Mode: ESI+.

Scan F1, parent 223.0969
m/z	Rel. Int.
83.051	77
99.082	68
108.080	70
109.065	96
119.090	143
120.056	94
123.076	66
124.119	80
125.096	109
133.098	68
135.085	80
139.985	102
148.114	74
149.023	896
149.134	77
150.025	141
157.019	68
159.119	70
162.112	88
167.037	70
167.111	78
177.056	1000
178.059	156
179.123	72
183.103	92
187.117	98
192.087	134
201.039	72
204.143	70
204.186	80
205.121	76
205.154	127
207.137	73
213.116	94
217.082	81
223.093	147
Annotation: Tentatively Diethyl phthalate, CCOC(=O)c1ccccc1C(=O)OCC (C12H14O4, [M+H]+). RT = 5.0 min.
Fragment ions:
- 109.065 C7H9O+
- 125.096 C8H13O+
- 149.023 C8H5O3+
- 177.056 C10H9O3+
Candidates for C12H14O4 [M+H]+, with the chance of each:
- Diethyl phthalate, CCOC(=O)c1ccccc1C(=O)OCC: 56%
- other: 44%

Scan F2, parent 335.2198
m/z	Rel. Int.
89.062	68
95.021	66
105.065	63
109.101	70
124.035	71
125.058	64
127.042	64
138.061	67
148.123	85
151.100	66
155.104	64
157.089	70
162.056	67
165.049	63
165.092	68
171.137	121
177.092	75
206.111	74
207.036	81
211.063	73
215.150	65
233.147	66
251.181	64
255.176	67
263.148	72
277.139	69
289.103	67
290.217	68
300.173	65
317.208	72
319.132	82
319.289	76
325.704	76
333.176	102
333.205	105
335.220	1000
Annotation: Best ion formula, uncertain: C18H32NaO4+. RT = 5.0 min

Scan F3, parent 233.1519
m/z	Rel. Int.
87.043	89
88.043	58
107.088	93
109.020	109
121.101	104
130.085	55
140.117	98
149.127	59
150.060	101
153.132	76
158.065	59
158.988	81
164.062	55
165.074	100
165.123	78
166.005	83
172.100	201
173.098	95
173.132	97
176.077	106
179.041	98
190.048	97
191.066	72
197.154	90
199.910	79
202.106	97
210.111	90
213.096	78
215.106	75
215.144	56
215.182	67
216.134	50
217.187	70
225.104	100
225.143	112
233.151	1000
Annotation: Small ions: 173.132 C13H17+, 121.101 C9H13+. Formula: undetermined. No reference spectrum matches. RT = 5.0 min

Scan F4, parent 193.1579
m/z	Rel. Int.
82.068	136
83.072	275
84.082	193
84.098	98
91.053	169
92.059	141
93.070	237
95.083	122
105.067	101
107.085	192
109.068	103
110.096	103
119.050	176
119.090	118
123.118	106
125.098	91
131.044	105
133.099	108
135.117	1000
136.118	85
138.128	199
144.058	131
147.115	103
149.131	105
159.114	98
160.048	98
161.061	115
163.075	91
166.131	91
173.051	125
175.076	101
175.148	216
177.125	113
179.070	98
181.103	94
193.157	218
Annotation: Neutral losses: H2O to 175.148, C2H6O to 147.115. Small ions: 138.128 C9H16N+, 135.117 C10H15+, 123.118 C9H15+, 107.085 C8H11+, 93.070 C7H9+. Formula: undetermined. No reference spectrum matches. RT = 5.1 min

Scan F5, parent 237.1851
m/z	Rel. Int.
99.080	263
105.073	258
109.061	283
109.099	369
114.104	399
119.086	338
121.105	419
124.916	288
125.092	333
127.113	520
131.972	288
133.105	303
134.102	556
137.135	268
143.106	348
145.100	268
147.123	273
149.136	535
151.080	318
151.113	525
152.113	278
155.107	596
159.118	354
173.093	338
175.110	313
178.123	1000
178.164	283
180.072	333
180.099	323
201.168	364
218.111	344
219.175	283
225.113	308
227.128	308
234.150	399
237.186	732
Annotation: Ion formula C15H25O2+; adduct and structure open. Much of the strong signal is not assigned to this ion. RT = 5.1 min

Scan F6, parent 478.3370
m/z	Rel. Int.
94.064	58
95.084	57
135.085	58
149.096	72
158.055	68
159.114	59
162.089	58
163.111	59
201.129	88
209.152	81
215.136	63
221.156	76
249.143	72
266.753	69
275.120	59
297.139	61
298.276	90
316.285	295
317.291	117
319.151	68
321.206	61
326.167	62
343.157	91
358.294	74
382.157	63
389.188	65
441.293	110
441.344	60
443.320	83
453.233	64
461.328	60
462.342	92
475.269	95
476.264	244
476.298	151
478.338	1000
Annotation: Tentatively the lipid HexCer 18:0;O2 (C24H47NO8, [M+H]+). RT = 5.1 min

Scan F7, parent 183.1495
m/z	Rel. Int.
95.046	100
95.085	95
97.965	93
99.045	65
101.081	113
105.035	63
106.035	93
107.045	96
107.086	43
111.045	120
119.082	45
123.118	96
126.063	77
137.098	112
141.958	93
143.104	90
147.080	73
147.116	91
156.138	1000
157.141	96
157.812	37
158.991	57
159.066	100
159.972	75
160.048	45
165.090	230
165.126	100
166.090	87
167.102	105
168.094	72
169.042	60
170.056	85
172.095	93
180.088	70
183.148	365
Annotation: Likely formula C10H18N2O ([M+H]+, ion C10H19N2O+). RT = 5.1 min.
Fragment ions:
- 95.085 C7H11+
- 107.086 C8H11+
- 156.138 C9H18NO+
- 183.148 C10H19N2O+ (precursor)

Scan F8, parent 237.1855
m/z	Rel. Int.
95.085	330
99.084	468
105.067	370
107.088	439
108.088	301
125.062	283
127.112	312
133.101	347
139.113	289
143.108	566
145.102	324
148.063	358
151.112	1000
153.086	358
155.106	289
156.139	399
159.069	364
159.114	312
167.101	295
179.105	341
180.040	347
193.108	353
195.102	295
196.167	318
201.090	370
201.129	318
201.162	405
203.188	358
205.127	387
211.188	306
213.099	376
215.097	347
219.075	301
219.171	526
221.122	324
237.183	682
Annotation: Ion formula C15H25O2+; adduct and structure open. Much of the strong signal is not assigned to this ion. RT = 5.1 min

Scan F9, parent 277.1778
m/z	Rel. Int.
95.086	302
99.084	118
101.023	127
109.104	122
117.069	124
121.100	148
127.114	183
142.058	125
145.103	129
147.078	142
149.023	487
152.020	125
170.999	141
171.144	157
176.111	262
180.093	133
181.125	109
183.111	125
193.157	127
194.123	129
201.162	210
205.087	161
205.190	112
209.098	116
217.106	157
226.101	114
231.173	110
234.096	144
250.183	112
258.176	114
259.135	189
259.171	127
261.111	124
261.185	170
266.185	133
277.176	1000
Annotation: Best ion formula, uncertain: C15H26NaO3+. RT = 5.1 min

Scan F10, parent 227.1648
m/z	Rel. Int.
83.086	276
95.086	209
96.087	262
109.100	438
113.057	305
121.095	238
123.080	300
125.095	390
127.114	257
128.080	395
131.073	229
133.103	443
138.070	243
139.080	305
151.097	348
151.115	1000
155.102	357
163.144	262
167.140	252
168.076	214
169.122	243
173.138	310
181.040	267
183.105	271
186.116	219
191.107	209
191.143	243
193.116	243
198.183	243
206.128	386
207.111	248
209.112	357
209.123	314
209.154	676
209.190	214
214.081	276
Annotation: Neutral losses: H2O to 209.154, 2 H2O to 191.143. Small ions: 109.100 C8H13+, 95.086 C7H11+, 83.086 C6H11+. Formula: undetermined. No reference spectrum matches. RT = 5.1 min

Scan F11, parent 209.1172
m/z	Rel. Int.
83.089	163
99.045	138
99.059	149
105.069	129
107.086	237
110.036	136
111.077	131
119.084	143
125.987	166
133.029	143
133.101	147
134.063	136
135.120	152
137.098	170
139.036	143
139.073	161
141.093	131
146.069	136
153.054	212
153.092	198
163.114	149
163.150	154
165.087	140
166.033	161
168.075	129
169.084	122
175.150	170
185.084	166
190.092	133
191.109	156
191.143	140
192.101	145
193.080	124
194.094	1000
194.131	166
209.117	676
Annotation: Ion formula C12H17O3+; adduct and structure open. RT = 5.1 min

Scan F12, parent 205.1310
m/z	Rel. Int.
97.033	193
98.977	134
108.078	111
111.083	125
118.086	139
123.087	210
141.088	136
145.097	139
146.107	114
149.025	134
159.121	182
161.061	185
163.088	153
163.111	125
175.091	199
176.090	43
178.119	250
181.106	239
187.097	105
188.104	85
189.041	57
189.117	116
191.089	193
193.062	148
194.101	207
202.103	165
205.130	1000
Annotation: Best ion formula, uncertain: C10H18N2NaO+. Another ion of the same compound would help confirm this. Much of the strong signal is not assigned to this ion. RT = 5.1 min

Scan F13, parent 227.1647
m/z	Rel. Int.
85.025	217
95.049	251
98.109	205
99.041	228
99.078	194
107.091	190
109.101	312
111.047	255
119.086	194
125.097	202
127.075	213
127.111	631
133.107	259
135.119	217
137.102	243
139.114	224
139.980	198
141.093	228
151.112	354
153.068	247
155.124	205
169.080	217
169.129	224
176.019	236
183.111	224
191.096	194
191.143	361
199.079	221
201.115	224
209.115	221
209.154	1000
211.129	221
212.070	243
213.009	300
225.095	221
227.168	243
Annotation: Ion formula C13H23O3+; adduct and structure open. Much of the strong signal is not assigned to this ion. RT = 5.1 min

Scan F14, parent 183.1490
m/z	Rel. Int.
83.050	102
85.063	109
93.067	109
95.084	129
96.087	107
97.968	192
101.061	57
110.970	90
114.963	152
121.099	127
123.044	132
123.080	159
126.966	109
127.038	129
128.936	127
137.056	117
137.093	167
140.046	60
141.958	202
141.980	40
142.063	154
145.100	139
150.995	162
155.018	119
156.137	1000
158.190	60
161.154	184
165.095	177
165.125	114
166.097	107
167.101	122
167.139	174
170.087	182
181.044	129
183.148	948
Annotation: Best ion formula, uncertain: C10H19N2O+. A better scan would help confirm this. RT = 5.2 min

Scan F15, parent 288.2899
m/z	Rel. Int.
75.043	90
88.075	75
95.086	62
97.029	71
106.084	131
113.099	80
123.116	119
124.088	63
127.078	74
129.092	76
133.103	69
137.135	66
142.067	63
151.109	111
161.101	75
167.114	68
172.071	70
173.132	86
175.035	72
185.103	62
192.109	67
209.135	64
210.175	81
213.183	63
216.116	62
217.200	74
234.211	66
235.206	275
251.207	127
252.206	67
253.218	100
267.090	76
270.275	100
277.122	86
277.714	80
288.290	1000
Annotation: Best ion formula, uncertain: C17H38NO2+. RT = 5.2 min

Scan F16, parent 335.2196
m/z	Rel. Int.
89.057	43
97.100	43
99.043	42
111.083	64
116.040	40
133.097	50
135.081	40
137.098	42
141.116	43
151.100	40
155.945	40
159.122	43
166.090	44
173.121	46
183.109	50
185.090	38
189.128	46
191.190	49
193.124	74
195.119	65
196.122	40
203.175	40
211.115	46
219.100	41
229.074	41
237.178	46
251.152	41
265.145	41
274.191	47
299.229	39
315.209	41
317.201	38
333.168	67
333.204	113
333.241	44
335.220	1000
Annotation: Best ion formula, uncertain: C18H32NaO4+. A better scan would help confirm this. RT = 5.2 min

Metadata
Listed for the study as a whole: Homo sapiens, environmental samples
Instrument: maXis
Study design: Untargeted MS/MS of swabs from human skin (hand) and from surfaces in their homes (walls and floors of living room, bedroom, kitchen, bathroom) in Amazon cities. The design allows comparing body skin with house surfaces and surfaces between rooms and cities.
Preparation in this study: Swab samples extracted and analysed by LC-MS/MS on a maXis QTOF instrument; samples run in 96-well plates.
Sample metadata: material: house wall surface
Study: Amazon skin and environmental samples
Tags: Amazon, skin, environment
MassIVE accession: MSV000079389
